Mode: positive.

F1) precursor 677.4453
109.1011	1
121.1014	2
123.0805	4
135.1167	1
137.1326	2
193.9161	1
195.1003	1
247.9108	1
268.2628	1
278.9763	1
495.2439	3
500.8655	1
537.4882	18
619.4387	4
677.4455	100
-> Best ion formula, uncertain: C33H66NaO12+. Another ion of the same compound would help confirm this. RT = 479 s

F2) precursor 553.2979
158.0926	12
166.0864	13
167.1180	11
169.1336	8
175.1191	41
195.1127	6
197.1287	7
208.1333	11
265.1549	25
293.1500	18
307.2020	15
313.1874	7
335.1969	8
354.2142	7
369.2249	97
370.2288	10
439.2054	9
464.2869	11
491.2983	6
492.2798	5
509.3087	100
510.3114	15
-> Ranked ion formulas (unconfirmed): C25H41N6O8+ (95% of fragment height). Precursor loses CO2 to 509.3087. By mass alone: 169.1336 C9H17N2O+, 167.1180 C9H15N2O+, 158.0926 C6H12N3O2+. RT = 223 s

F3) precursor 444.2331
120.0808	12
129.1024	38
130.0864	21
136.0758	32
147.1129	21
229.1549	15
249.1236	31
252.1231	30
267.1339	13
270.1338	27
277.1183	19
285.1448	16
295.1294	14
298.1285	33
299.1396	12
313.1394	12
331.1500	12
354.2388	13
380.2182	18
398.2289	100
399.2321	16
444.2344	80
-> C20H34N3O8+; most likely C20H33N3O8 as [M+H]+. No structure assigned. Class: Carboxylic acids and derivatives. RT = 143 s.
Peak assignments: 444.2344 precursor; 398.2289 C19H32N3O6+ (CH2O2 lost); 380.2182 C19H30N3O5+ (CH2O2 + H2O lost); 354.2388 C18H32N3O4+ (C2H2O4 lost); 331.1500 C14H23N2O7+; 313.1394 C14H21N2O6+; 299.1396 C17H19N2O3+; 298.1285 C14H20NO6+; 295.1294 C14H19N2O5+; 285.1448 C13H21N2O5+; 270.1338 C13H20NO5+; 267.1339 C13H19N2O4+; 252.1231 C13H18NO4+; 249.1236 C13H17N2O3+; 229.1549 C11H21N2O3+; 147.1129 C6H15N2O2+; 136.0758 C8H10NO+; 130.0864 C6H12NO2+

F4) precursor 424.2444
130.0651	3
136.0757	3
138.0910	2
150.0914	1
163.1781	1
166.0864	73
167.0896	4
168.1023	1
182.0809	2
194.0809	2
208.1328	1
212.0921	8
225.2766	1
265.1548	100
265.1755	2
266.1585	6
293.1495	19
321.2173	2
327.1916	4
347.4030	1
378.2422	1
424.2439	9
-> C21H34N3O6+; most likely C21H33N3O6 as [M+H]+. No structure assigned. RT = 236 s.
Peak assignments: 424.2439 precursor; 327.1916 C16H27N2O5+ (C5H7NO lost); 293.1495 C15H21N2O4+; 265.1548 C14H21N2O3+; 212.0921 C10H14NO4+; 166.0864 C9H12NO2+

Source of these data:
Species: Variovorax sp. GV051
Acquired on: Q Exactive
Material: culture supernatant
Extract: methanol-water (1:1)
Medium: R2A
Strain: Variovorax sp. GV051
Method: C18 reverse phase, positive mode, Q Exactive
Data set: Populus trees 153 microbial isolates
